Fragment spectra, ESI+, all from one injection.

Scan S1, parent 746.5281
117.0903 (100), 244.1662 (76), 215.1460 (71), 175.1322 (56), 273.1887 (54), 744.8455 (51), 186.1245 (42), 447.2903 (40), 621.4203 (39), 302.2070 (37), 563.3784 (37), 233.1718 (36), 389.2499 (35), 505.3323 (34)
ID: No confident match or formula. Observed at 8.4 min.

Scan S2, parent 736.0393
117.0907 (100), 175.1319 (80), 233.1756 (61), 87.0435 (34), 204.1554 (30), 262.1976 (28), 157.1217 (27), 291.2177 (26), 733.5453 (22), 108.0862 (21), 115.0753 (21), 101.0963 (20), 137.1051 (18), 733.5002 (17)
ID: Fragments with one fitting formula: 101.0963 C6H13O+, 87.0435 C4H7O2+. Observed at 8.4 min.

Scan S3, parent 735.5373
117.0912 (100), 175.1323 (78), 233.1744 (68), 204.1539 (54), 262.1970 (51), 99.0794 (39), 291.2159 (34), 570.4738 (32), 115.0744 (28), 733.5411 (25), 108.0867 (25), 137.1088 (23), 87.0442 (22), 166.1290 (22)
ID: Fragments with one fitting formula: 117.0912 C6H13O2+, 87.0442 C4H7O2+. Observed at 8.4 min.

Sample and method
Sample origin: Homo sapiens
MS platform: maXis
Study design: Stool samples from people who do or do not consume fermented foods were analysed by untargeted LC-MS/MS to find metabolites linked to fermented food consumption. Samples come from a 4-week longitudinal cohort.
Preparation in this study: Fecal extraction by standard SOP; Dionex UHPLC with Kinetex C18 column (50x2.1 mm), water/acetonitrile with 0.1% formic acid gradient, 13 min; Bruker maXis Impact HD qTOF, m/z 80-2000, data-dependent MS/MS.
Sample metadata: material: feces
Title: Danone fermentation study
